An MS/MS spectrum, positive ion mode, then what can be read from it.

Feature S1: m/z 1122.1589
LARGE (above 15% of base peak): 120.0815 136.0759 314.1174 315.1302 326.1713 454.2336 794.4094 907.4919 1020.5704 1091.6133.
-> Fragments with one fitting formula: 136.0759 C8H10NO+, 120.0815 C8H10N+. Possible markers: 136.0759 (tyrosine immonium), 120.0815 (phenylalanine immonium). No formula scored well. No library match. tR 5.2 min.

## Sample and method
Source: Homo sapiens
Acquired on: impact
Sample: material: intestinal biopsy; clinical group: inflammatory bowel disease
MassIVE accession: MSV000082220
